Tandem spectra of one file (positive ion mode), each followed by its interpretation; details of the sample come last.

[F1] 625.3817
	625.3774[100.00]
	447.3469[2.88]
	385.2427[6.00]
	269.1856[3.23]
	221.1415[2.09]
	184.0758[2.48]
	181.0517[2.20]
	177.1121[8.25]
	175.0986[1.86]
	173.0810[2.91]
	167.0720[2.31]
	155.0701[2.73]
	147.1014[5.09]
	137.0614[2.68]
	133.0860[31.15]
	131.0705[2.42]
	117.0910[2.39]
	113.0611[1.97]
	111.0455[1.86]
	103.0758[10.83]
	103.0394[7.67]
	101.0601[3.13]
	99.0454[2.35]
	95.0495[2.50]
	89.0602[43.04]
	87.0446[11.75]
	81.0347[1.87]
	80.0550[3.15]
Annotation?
Low-mass fragments fit 131.0705 C6H11O3+, 103.0758 C5H11O2+, 103.0394 C4H7O3+, 101.0601 C5H9O2+, 95.0495 C6H7O+, 89.0602 C4H9O2+, 87.0446 C4H7O2+. RT 211 s.

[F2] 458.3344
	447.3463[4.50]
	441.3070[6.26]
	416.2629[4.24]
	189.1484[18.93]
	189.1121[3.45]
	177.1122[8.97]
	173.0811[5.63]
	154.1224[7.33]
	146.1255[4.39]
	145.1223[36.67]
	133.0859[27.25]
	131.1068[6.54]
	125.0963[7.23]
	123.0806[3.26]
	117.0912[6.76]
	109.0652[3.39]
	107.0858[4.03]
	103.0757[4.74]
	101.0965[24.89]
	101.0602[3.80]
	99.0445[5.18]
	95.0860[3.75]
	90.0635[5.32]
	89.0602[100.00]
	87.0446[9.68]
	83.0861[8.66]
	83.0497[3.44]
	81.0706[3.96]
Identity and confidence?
Tentative composition C21H48NO9+. RT 213 s.

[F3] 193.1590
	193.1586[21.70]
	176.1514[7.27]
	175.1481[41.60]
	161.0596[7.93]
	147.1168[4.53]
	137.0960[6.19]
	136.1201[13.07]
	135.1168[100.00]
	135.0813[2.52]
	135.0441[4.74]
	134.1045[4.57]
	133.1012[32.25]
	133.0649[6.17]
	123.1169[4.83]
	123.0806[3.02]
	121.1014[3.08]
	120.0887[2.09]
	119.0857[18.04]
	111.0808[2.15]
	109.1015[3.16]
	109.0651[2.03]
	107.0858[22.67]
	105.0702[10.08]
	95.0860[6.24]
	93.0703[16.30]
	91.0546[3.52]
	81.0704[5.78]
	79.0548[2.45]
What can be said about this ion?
C13H21O+; most likely C13H20O as [M+H]+. No structure assigned. RT 213 s.
Candidates for C13H20O [M+H]+, with the chance of each: 0.10 Ionone, CC(=O)C=CC1C(C)=CCCC1(C)C; 0.05 1-(3-methyl-6-prop-1-en-2-ylcyclohex-2-en-1-yl)propan-2-one, C=C(C)C1CCC(C)=CC1CC(C)=O; 0.04 pseudoionone, CC(=O)C=CC=C(C)CCC=C(C)C; 0.81 none of these

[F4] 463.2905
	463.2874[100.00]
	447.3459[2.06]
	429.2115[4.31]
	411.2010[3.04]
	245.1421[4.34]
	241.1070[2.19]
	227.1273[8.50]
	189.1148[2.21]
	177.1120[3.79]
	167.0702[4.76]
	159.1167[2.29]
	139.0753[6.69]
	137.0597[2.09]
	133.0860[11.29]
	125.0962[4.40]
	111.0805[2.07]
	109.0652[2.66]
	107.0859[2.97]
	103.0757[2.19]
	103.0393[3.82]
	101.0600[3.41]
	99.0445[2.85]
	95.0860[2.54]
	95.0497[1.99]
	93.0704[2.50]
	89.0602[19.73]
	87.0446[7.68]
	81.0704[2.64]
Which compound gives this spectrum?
Tentative formulas, best first: C23H43O9+ (score 0.60, explains 86%); C24H39N4O5+ (score 0.13, explains 91%). Top candidate: [M+H]+ of C23H42O9. Low-mass fragments fit 109.0652 C7H9O+, 107.0859 C8H11+, 103.0393 C4H7O3+, 101.0600 C5H9O2+, 99.0445 C5H7O2+, 89.0602 C4H9O2+, 87.0446 C4H7O2+, 81.0704 C6H9+. RT 213 s.

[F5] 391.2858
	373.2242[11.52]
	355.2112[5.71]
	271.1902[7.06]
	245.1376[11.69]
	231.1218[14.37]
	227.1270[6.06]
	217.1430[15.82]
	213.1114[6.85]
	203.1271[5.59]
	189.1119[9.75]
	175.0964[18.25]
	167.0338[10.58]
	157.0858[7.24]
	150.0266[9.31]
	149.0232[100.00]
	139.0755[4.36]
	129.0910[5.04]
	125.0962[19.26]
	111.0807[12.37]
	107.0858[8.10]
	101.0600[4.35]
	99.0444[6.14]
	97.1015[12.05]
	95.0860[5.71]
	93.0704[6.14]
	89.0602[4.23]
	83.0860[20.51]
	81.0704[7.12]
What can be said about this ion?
C24H39O4+; most likely C24H38O4 as [M+H]+. No structure assigned. This scan alone may not settle the call. RT 213 s.

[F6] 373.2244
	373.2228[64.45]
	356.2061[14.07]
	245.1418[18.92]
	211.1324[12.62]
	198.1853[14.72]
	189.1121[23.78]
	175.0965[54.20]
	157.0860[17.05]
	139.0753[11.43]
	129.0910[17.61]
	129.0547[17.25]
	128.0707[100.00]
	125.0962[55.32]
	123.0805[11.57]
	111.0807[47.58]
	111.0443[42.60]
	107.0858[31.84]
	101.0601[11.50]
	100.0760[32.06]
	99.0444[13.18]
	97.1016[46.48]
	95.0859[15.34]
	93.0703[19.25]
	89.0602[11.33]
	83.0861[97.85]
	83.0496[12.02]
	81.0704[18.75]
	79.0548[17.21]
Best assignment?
Tentative formulas, best first: C18H34N2O4P+ (score 0.09, explains 97%). Low-mass fragments fit 111.0807 C7H11O+, 111.0443 C6H7O2+, 107.0858 C8H11+, 100.0760 C5H10NO+, 97.1016 C7H13+, 93.0703 C7H9+, 83.0861 C6H11+, 81.0704 C6H9+. RT 213 s.

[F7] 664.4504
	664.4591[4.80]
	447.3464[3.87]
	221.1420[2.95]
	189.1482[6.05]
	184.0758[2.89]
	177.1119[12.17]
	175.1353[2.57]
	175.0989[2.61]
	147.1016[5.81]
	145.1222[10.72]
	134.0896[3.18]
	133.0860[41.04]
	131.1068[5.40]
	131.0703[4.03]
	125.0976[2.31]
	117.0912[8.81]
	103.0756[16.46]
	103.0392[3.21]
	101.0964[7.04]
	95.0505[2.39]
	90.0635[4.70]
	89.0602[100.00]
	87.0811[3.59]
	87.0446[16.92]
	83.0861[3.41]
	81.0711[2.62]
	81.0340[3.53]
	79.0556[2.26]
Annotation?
Tentative composition C30H66NO14+. This scan alone may not settle the call. RT 214 s.

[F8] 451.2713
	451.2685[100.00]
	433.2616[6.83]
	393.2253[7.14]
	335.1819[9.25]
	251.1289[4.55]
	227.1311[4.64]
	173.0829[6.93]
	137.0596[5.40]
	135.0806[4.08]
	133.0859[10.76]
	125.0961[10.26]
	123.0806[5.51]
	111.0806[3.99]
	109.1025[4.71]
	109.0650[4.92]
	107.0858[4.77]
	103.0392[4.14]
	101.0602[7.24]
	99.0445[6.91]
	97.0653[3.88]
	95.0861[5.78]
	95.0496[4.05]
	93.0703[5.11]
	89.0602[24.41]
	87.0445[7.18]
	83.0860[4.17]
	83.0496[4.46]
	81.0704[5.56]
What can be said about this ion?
Precursor loses H2O to 433.2616. Low-mass fragments fit 109.0650 C7H9O+, 101.0602 C5H9O2+, 99.0445 C5H7O2+, 95.0861 C7H11+, 93.0703 C7H9+, 89.0602 C4H9O2+, 87.0445 C4H7O2+, 81.0704 C6H9+. RT 214 s.

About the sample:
Organism: Homo sapiens
Instrument: Q Exactive
Study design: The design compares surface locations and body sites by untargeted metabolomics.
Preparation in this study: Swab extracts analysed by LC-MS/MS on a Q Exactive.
Run details: material: skin swab; area: right
Study: MS Human habitat Group 3
